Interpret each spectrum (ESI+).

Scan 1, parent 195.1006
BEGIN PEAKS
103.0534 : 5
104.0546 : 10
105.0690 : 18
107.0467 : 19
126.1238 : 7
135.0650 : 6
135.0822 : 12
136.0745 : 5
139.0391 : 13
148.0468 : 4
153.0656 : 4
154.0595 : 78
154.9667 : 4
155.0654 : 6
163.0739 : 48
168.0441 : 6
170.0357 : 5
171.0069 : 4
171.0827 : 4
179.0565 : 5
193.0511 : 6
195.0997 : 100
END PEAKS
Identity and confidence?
Ion formula C11H15O3+; adduct and structure open. This scan alone may not settle the call. RT = 3.3 min

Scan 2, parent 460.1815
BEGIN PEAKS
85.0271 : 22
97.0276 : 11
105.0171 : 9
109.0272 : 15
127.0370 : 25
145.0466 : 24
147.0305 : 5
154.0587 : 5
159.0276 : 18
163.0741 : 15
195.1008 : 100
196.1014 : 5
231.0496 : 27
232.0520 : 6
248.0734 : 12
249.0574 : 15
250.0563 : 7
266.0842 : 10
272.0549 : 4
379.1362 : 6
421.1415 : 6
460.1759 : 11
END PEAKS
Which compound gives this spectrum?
C20H30NO11+; most likely C20H26O11 as [M+NH4]+. No structure assigned. RT = 3.3 min.
Assigned peaks: 85.0271: C4H5O2+; 97.0276: C5H5O2+; 105.0171: C3H5O4+; 109.0272: C6H5O2+; 127.0370: C6H7O3+; 159.0276: C6H7O5+; 163.0741: C10H11O2+; 195.1008: C11H15O3+; 231.0496: C9H11O7+; 248.0734: C9H14NO7+; 249.0574: C9H13O8+; 266.0842: C9H16NO8+; 379.1362: C19H23O8+ loss of CH7NO3; 460.1759: precursor

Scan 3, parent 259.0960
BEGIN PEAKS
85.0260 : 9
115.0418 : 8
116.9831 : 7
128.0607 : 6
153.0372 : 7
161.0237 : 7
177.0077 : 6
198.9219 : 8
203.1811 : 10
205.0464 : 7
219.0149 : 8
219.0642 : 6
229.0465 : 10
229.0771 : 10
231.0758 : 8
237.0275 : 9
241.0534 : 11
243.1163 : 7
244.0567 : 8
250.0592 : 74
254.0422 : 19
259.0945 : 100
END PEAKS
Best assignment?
Ion formula C15H15O4+; adduct and structure open. This scan alone may not settle the call. RT = 3.3 min

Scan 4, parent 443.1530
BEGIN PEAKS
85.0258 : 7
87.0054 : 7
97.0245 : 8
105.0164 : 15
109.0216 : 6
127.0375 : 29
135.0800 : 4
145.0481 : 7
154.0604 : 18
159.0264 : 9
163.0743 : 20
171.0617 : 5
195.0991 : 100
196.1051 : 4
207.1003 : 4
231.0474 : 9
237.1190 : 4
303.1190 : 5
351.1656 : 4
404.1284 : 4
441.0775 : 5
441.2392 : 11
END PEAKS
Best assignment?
C20H27O11+; most likely C20H26O11 as [M+H]+. No structure assigned. RT = 3.3 min.
Assigned peaks: 127.0375: C6H7O3+; 145.0481: C6H9O4+; 154.0604: C8H10O3+•; 163.0743: C10H11O2+; 195.0991: C11H15O3+; 231.0474: C9H11O7+; 303.1190: C17H19O5+

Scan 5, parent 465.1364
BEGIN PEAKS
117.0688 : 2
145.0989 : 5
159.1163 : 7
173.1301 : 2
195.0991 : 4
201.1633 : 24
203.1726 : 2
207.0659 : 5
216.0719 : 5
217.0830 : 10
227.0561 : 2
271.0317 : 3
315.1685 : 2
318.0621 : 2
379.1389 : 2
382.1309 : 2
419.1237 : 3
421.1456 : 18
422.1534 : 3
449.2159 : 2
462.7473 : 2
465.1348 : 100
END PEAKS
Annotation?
Best ion formula, uncertain: C20H26NaO11+. This scan alone may not settle the call. RT = 3.3 min.
Assigned peaks: 117.0688: C9H9+; 159.1163: C12H15+; 173.1301: C13H17+; 201.1633: C15H21+; 421.1456: C19H26NaO9+ loss of CO2; 465.1348: precursor

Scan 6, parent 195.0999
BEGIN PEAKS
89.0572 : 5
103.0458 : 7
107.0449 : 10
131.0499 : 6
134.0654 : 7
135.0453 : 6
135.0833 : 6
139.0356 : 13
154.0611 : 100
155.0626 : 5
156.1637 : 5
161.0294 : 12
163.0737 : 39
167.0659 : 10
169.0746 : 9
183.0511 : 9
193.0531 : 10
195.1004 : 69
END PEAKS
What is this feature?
Tentatively Methoxyeugenol, C=CCc1cc(OC)c(O)c(OC)c1 (C11H14O3, [M+H]+). This scan alone may not settle the call. RT = 3.3 min.
Candidates for C11H14O3 [M+H]+, with the chance of each: Methoxyeugenol, C=CCc1cc(OC)c(O)c(OC)c1, p=0.53; C=CCc1cc(O)c(OC)c(OC)c1, p=0.11; other, p=0.36
Assigned peaks: 154.0611: C8H10O3+•; 163.0737: C10H11O2+ loss of CH4O; 195.1004: precursor

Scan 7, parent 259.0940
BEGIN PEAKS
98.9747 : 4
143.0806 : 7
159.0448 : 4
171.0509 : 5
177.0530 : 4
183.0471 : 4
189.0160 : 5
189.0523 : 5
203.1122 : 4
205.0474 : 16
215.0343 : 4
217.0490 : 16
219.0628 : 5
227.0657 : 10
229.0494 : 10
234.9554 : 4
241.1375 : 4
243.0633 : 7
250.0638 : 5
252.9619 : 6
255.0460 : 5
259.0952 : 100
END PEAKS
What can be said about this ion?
Ion formula C15H15O4+; adduct and structure open. RT = 3.3 min

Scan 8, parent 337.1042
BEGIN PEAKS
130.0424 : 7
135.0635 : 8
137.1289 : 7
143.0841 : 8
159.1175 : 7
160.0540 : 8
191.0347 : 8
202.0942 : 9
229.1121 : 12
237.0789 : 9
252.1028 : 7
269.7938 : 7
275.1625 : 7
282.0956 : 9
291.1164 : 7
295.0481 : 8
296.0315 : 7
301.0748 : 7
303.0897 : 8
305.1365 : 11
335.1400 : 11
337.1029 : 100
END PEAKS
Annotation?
Best ion formula, uncertain: C20H17O5+. This scan alone may not settle the call. RT = 3.4 min

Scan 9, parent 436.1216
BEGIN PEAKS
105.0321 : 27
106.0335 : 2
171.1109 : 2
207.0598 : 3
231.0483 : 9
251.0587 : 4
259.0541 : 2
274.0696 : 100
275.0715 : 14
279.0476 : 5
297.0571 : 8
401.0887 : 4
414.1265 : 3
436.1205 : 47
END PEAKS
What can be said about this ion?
C20H22NO10+; most likely C20H21NO10 as [M+H]+. No structure assigned. This scan alone may not settle the call. RT = 3.5 min.
Assigned peaks: 105.0321: C7H5O+; 231.0483: C9H11O7+; 274.0696: C14H12NO5+; 279.0476: C13H11O7+; 297.0571: C13H13O8+; 436.1205: precursor

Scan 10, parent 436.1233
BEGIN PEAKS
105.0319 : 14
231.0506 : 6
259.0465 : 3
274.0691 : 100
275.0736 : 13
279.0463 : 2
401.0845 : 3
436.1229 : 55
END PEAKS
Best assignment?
Best ion formula, uncertain: C20H22NO10+. This scan alone may not settle the call. RT = 3.5 min.
Assigned peaks: 105.0319: C7H5O+; 274.0691: C14H12NO5+; 436.1229: precursor

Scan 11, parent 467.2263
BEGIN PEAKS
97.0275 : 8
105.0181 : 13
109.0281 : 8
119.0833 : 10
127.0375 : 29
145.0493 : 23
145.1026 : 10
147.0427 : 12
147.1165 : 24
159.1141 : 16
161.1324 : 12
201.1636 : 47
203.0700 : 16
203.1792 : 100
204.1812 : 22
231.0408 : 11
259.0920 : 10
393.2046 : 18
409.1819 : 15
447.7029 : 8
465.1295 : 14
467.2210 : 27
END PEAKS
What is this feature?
Best ion formula, uncertain: C24H35O9+. RT = 3.5 min.
Assigned peaks: 97.0275: C5H5O2+; 105.0181: C3H5O4+; 109.0281: C6H5O2+; 127.0375: C6H7O3+; 145.0493: C6H9O4+; 147.0427: C9H7O2+; 147.1165: C11H15+; 161.1324: C12H17+; 201.1636: C15H21+; 203.0700: C12H11O3+; 203.1792: C15H23+; 409.1819: C21H29O8+ loss of C3H6O; 467.2210: precursor

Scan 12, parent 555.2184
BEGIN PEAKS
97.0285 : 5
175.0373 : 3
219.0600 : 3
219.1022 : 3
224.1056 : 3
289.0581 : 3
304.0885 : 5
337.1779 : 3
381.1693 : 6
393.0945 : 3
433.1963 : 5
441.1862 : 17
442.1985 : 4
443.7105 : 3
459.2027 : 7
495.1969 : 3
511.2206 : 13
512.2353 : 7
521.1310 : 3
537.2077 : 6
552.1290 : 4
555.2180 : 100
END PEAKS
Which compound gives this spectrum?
Best ion formula, uncertain: C28H36NaO10+. This scan alone may not settle the call. RT = 3.5 min

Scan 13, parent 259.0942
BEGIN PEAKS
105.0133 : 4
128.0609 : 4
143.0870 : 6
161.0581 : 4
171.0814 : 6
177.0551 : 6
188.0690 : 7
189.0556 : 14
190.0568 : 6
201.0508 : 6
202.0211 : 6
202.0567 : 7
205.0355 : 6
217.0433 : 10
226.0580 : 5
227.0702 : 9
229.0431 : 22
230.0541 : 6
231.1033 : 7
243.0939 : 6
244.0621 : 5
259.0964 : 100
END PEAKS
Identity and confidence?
Best ion formula, uncertain: C15H15O4+. RT = 3.5 min

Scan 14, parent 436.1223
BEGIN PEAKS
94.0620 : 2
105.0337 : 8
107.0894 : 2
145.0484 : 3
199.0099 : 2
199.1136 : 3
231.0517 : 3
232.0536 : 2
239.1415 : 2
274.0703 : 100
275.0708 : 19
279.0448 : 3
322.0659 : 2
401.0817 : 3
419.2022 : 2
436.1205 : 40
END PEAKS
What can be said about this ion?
Best ion formula, uncertain: C20H22NO10+. This scan alone may not settle the call. RT = 3.5 min.
Assigned peaks: 105.0337: C7H5O+; 274.0703: C14H12NO5+; 436.1205: precursor

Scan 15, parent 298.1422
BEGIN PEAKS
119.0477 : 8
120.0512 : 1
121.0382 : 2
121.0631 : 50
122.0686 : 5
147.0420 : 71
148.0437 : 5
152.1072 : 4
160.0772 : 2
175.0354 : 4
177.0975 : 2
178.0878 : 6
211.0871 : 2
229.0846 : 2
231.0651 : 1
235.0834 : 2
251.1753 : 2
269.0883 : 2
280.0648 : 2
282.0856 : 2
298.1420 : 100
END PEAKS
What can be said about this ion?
Best ion formula, uncertain: C18H20NO3+. This scan alone may not settle the call. RT = 3.5 min.
Assigned peaks: 119.0477: C8H7O+; 121.0631: C8H9O+; 147.0420: C9H7O2+; 298.1420: precursor

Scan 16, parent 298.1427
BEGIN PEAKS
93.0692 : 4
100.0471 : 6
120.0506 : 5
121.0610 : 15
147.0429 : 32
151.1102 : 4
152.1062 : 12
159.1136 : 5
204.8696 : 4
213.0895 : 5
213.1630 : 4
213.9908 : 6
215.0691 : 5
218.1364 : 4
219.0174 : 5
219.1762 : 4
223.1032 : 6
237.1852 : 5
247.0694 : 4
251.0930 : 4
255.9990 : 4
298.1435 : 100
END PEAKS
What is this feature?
C18H20NO3+; most likely C18H19NO3 as [M+H]+. No structure assigned. RT = 3.5 min

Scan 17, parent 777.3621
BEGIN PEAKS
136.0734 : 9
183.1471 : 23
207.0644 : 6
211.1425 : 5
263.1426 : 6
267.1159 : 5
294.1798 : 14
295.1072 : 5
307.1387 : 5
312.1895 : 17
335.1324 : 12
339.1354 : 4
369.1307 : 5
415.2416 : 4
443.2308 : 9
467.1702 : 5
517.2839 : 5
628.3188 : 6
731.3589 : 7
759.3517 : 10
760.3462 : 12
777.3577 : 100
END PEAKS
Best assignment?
Precursor loses H2O to 759.3517, CH2O2 to 731.3589. Formula: undetermined. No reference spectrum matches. RT = 3.5 min

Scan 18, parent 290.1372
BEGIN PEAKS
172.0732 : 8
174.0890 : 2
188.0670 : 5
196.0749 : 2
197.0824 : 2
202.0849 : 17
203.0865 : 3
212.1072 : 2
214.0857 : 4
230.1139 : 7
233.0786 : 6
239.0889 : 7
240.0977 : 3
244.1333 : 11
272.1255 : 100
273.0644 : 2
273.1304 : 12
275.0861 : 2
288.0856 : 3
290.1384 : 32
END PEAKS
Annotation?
C16H20NO4+; most likely C16H19NO4 as [M+H]+. No structure assigned. This scan alone may not settle the call. RT = 3.6 min.
Assigned peaks: 202.0849: C12H12NO2+ loss of C4H8O2; 214.0857: C13H12NO2+ loss of C3H8O2; 233.0786: C13H13O4+ loss of C3H7N; 272.1255: C16H18NO3+ loss of H2O; 290.1384: precursor

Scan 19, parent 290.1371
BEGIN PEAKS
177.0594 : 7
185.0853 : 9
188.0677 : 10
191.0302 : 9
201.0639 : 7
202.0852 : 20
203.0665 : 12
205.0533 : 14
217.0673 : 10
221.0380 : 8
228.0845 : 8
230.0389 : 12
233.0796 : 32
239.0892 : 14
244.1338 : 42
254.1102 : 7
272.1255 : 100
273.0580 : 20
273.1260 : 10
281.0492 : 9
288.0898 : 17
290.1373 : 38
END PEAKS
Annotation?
C16H20NO4+; most likely C16H19NO4 as [M+H]+. No structure assigned. RT = 3.6 min.
Assigned peaks: 202.0852: C12H12NO2+ loss of C4H8O2; 233.0796: C13H13O4+ loss of C3H7N; 272.1255: C16H18NO3+ loss of H2O; 290.1373: precursor

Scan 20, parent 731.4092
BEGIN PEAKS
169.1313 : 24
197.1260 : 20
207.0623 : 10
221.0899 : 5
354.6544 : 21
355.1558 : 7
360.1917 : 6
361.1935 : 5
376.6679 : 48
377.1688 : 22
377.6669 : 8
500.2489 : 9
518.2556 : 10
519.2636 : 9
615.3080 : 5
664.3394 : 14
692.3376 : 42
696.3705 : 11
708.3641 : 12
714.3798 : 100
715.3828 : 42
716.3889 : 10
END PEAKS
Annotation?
C35H55N8O9+; most likely C35H51N7O9 as [M+NH4]+. No structure assigned. RT = 3.6 min.
Candidates for C35H51N7O9 [M+NH4]+, with the chance of each: CC(C)C1NC(=O)C2CCCN2C(=O)C(C(C)C)NC(=O)C2CCCN2C(=O)C(C(C)O)NC(=O)CNC(=O)C(Cc2ccc(O)cc2)NC1=O (in silico), p=0.10; other, p=0.90
Assigned peaks: 221.0899: C11H13N2O3+; 355.1558: C10H23N6O8+; 500.2489: C25H34N5O6+; 615.3080: C30H43N6O8+; 664.3394: C34H46N7O7+ loss of CH9NO2; 696.3705: C35H50N7O8+ loss of H2O + NH3; 714.3798: C35H52N7O9+ loss of NH3

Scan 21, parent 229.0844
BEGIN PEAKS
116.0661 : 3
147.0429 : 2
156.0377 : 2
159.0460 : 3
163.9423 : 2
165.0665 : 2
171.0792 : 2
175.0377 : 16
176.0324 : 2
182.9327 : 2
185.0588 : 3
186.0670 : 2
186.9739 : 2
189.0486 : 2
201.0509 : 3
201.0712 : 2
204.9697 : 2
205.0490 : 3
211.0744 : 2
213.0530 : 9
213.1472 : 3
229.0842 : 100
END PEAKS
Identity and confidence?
Ion formula C14H13O3+; adduct and structure open. RT = 3.7 min

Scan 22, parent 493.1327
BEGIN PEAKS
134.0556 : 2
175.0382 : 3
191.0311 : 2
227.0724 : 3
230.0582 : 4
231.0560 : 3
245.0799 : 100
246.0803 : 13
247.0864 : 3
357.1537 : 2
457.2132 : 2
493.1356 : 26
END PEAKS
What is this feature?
Best ion formula, uncertain: C23H25O12+. RT = 3.7 min.
Assigned peaks: 245.0799: C14H13O4+; 493.1356: precursor

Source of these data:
Species: Citrus sinensis
Acquired on: maXis 4G
Preparation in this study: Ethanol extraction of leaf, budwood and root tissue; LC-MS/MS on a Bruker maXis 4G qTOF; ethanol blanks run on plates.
Run details: disease rating: 2; material: Budwood; health: Survivor; setting: orchard grove; strain: Parson Brown scion; genotype: rootstock Sour Orange; extract: ethanol
Study: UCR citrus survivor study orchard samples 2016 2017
